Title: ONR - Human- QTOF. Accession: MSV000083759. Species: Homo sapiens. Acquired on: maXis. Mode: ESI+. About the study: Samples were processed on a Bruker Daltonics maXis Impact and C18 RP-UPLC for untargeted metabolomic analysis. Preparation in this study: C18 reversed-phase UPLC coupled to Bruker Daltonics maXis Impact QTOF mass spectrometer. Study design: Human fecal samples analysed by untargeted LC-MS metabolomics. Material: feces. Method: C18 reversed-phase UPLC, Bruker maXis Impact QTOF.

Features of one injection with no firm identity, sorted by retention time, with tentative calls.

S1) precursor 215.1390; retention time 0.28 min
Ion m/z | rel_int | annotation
70.0642 | 4 | C4H8N+ (loss of C6H11NO3)
72.0808 | 100 | C4H10N+ (loss of C6H9NO3)
73.0838 | 4 | 
83.0605 | 3 | 
93.0442 | 2 | 
110.0711 | 6 | 
111.0550 | 2 | 
118.9199 | 2 | 
119.0337 | 3 | 
136.0621 | 11 | C7H8N2O+•
137.0458 | 11 | 
139.0517 | 4 | 
168.1130 | 15 | 
169.1127 | 2 | 
169.1344 | 7 | 
215.1397 | 5 | C10H19N2O3+ (precursor)
Result: Best ion formula, uncertain: C10H19N2O3+. This spectrum alone may not be enough to confirm it.

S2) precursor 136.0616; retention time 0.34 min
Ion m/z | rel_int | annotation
65.0137 | 2 | 
67.0307 | 2 | 
82.0399 | 11 | C3H4N3+ (loss of C2H2N2)
91.0544 | 15 | 
92.0244 | 20 | C4H2N3+ (loss of CH4N2)
93.0447 | 27 | 
94.0395 | 18 | C4H4N3+ (loss of CH2N2)
95.0600 | 3 | 
107.0489 | 4 | 
109.0505 | 4 | C4H5N4+ (loss of HCN)
110.0342 | 69 | 
119.0350 | 100 | C5H3N4+ (loss of NH3)
120.0198 | 6 | 
120.0400 | 3 | 
121.0390 | 15 | 
136.0609 | 11 | C5H6N5+ (precursor)
Result: Best ion formula, uncertain: C5H6N5+. This spectrum alone may not be enough to confirm it.

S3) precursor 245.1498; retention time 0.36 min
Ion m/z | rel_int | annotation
70.0653 | 17 | C4H8N+ (loss of C7H13NO4)
84.0438 | 2 | C4H6NO+ (loss of C7H15NO3)
84.0810 | 5 | C5H10N+ (loss of C6H11NO4)
97.0250 | 2 | 
98.0598 | 1 | C5H8NO+ (loss of C6H13NO3)
100.0751 | 14 | C5H10NO+ (loss of C6H11NO3)
110.9774 | 2 | 
112.0762 | 2 | C6H10NO+ (loss of C5H11NO3)
113.0349 | 4 | C4H5N2O2+ (loss of C7H16O2)
114.0549 | 18 | C5H8NO2+ (loss of C6H13NO2)
116.0714 | 6 | C5H10NO2+ (loss of C6H11NO2)
124.0758 | 3 | C7H10NO+ (loss of C4H11NO3)
130.0874 | 2 | 
140.0710 | 12 | C7H10NO2+ (loss of C4H11NO2)
140.1080 | 2 | 
141.0735 | 2 | 
156.9811 | 2 | 
158.0824 | 6 | 
169.0977 | 2 | C8H13N2O2+ (loss of C3H8O2)
174.9912 | 4 | 
180.0669 | 2 | 
181.0176 | 3 | 
193.0009 | 2 | 
201.1608 | 2 | 
215.1373 | 2 | 
217.0383 | 2 | 
243.1637 | 1 | 
245.1494 | 100 | C11H21N2O4+ (precursor)
Result: Likely formula C11H21N2O4 ([M]+, ion C11H21N2O4+). Likely class: Carboxylic acids and derivatives.
Chance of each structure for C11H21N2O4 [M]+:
  C[N+](C)(C)C(CO)C(=O)N1CCCC1C(=O)O (in silico): 0.18
  none of these: 0.82

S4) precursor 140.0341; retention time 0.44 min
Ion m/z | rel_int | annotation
78.0332 | 38 | C5H4N+ (loss of CH2O3)
94.0298 | 9 | 
95.0102 | 12 | 
95.0629 | 8 | 
112.0373 | 11 | 
122.0236 | 39 | C6H4NO2+ (loss of H2O)
123.0208 | 4 | 
140.0341 | 100 | C6H6NO3+ (precursor)
Result: Likely formula C6H5NO3 ([M+H]+, ion C6H6NO3+). This spectrum alone may not be enough to confirm it.
Chance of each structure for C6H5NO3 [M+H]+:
  6-hydroxynicotinate, O=C(O)c1ccc(=O)[nH]c1: 0.40
  none of these: 0.60

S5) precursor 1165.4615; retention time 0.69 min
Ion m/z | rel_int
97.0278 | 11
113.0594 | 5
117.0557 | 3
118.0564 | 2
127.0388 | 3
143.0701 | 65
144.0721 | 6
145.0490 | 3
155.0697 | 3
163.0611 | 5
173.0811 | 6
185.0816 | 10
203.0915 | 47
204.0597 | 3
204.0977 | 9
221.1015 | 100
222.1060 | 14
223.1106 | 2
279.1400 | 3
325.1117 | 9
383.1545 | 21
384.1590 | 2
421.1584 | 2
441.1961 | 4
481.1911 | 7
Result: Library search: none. No formula scored well. Fragments with one fitting formula: 173.0811 C8H13O4+, 143.0701 C7H11O3+.

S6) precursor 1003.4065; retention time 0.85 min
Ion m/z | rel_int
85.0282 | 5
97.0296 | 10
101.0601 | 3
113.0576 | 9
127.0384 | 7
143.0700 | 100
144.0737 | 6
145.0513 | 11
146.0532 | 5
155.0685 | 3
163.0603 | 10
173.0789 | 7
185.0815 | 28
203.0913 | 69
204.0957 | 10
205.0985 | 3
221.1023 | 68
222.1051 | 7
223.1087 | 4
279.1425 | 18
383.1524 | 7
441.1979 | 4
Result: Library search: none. No formula scored well. Fragments with one fitting formula: 163.0603 C6H11O5+, 143.0700 C7H11O3+, 127.0384 C6H7O3+.

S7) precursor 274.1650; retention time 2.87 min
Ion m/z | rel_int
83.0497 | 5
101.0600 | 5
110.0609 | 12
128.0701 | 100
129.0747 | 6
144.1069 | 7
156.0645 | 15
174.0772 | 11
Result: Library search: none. Ranked ion formulas (unconfirmed): C13H24NO5+ (score 0.55, explains 40%). The first would be C13H23NO5 as [M+H]+. Assuming C13H24NO5+: peaks explained: 156.0645 C7H10NO3+, 128.0701 C6H10NO2+, 110.0609 C6H8NO+, 101.0600 C5H9O2+, 83.0497 C5H7O+.

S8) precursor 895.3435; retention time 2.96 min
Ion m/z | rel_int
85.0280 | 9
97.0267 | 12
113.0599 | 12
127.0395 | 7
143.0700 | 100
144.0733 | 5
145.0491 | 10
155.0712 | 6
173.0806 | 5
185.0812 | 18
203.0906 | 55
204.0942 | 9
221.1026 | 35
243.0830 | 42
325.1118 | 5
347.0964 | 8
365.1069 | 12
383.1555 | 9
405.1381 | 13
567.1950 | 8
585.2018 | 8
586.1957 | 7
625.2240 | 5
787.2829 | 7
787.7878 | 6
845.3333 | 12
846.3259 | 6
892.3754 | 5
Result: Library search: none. No formula scored well. Fragments with one fitting formula: 173.0806 C8H13O4+, 143.0700 C7H11O3+, 113.0599 C6H9O2+, 85.0280 C4H5O2+.

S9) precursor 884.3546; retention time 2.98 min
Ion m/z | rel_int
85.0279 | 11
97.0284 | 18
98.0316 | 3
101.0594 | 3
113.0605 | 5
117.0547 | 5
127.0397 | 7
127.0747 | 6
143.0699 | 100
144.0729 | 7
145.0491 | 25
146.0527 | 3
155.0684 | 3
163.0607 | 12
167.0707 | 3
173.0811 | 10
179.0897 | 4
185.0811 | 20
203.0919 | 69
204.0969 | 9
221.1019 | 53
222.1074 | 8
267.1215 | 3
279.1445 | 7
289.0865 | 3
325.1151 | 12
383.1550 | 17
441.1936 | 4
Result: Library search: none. No formula scored well. Fragments with one fitting formula: 143.0699 C7H11O3+, 97.0284 C5H5O2+, 85.0279 C4H5O2+.

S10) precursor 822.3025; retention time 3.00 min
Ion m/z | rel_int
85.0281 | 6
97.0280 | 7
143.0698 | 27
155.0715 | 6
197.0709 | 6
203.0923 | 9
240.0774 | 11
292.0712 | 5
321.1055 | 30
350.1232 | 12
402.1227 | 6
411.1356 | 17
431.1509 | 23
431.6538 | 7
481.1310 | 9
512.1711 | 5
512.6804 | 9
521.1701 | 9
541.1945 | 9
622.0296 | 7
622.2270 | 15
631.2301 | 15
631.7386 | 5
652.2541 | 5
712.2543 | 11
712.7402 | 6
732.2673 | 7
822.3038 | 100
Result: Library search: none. No formula scored well. Fragments with one fitting formula: 143.0698 C7H11O3+, 97.0280 C5H5O2+, 85.0281 C4H5O2+.

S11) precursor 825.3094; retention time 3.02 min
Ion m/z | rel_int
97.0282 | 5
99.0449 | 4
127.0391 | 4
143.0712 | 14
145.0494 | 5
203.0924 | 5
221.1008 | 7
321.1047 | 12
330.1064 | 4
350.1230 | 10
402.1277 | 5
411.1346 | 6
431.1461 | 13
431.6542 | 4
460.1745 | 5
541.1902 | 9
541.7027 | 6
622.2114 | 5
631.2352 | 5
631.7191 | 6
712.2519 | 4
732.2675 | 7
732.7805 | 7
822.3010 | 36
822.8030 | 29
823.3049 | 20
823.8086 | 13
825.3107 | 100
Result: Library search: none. No formula scored well. Fragments with one fitting formula: 145.0494 C6H9O4+, 127.0391 C6H7O3+, 97.0282 C5H5O2+.

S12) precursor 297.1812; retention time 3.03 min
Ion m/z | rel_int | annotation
83.0502 | 1 | 
97.0761 | 26 | C5H9N2+
98.0783 | 1 | 
101.0597 | 5 | C5H9O2+ (loss of C10H16N2O2)
123.0927 | 1 | 
151.1228 | 5 | C9H15N2+ (loss of C6H10O4)
179.1186 | 5 | C10H15N2O+ (loss of C5H10O3)
195.1138 | 4 | 
197.1286 | 48 | C10H17N2O2+ (loss of C5H8O2)
198.1307 | 5 | 
279.1729 | 2 | 
295.1616 | 2 | 
297.1807 | 100 | C15H25N2O4+ (precursor)
Result: Best ion formula, uncertain: C15H25N2O4+.

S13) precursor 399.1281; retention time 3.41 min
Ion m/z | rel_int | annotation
84.0807 | 14 | C5H10N+
101.0594 | 10 | C5H9O2+
115.9604 | 5 | 
116.0704 | 6 | C5H10NO2+
130.0856 | 6 | C6H12NO2+
140.0689 | 29 | 
194.1145 | 10 | 
219.0651 | 6 | C12H11O4+ (loss of C5H9N4NaO2)
264.1326 | 6 | 
279.0824 | 12 | C10H14N3NaO5+•
356.1280 | 8 | 
357.1262 | 5 | 
384.2422 | 6 | 
397.1851 | 16 | 
397.2248 | 7 | 
399.1270 | 100 | C17H20N4NaO6+ (precursor)
Result: [M+Na]+ of C17H20N4O6, probably Riboflavin, Cc1cc2nc3c(=O)[nH]c(=O)nc-3n(CC(O)C(O)C(O)CO)c2cc1C. Likely class: Pteridines and derivatives. Another ion of the same compound would help confirm this.

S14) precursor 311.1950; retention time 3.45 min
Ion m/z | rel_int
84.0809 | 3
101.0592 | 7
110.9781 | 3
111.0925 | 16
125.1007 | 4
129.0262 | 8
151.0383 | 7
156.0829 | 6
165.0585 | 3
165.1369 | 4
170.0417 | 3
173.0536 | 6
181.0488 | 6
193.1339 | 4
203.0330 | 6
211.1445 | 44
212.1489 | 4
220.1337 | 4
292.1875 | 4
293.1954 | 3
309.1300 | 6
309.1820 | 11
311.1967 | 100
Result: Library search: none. No formula scored well. Fragments with one fitting formula: 101.0592 C5H9O2+, 84.0809 C5H10N+.

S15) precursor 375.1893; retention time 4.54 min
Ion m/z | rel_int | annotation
124.0752 | 5 | C7H10NO+
126.0908 | 3 | 
145.0666 | 4 | 
146.0593 | 3 | 
147.1173 | 3 | 
148.0723 | 7 | C7H11NNaO+
164.0708 | 3 | 
204.0628 | 100 | C9H11NNaO3+ (loss of C9H17NO2)
204.1024 | 3 | 
205.0657 | 8 | 
206.0438 | 16 | C10H8NO4+ (loss of C8H20NNaO)
232.0944 | 5 | C11H15NNaO3+ (loss of C7H13NO2)
234.0476 | 3 | 
235.0834 | 3 | 
236.0919 | 3 | 
237.1092 | 3 | 
269.1546 | 3 | 
271.0807 | 3 | 
285.1573 | 3 | 
301.1570 | 4 | 
327.1313 | 4 | 
338.2682 | 4 | 
373.1736 | 37 | 
375.1897 | 65 | C18H28N2NaO5+ (precursor)
Result: Best ion formula, uncertain: C18H28N2NaO5+. Another ion of the same compound would help confirm this.

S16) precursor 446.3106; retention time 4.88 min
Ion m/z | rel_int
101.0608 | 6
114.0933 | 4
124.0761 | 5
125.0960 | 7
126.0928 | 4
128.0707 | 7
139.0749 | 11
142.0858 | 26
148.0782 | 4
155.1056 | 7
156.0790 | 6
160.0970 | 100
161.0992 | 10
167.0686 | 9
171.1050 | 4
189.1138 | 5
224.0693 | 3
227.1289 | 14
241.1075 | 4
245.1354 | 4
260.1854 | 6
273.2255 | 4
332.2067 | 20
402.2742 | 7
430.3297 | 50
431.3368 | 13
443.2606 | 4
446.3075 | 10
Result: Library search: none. No formula scored well. Fragments with one fitting formula: 160.0970 C7H14NO3+, 142.0858 C7H12NO2+, 128.0707 C6H10NO2+, 125.0960 C8H13O+, 124.0761 C7H10NO+.

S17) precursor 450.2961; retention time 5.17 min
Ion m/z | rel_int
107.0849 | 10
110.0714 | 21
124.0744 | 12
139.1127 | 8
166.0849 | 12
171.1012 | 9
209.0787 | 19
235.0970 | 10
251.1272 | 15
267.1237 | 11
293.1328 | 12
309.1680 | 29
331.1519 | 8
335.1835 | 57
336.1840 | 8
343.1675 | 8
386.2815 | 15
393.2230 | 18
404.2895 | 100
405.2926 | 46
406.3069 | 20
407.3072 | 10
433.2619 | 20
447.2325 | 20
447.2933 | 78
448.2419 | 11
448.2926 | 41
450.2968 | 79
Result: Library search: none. No formula scored well. Neutral losses: CO2 to 406.3069, CH2O2 to 404.2895. Fragments with one fitting formula: 171.1012 C9H15O3+, 110.0714 C5H8N3+, 107.0849 C8H11+. Often a marker: 110.0714 (histidine immonium); isomers are possible.

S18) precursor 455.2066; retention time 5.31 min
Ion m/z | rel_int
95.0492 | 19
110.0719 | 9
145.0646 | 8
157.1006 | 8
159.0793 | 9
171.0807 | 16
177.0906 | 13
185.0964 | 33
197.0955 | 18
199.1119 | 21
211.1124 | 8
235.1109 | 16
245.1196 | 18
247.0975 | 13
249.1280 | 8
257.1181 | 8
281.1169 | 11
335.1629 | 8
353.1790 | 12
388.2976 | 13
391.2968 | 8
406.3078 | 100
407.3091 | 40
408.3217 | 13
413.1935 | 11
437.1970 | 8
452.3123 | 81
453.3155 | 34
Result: Best ion formula, uncertain: C26H31O7+. Some main peaks are unassigned, so the spectrum may be mixed.

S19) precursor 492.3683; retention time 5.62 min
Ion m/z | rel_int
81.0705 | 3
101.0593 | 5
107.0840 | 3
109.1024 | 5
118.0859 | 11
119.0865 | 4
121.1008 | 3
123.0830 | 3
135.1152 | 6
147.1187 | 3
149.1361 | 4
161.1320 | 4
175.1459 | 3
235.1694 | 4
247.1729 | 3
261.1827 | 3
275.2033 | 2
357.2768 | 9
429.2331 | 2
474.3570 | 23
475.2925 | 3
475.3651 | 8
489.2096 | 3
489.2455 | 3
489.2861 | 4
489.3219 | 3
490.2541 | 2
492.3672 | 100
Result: Ion formula C29H50NO5+; adduct and structure open.
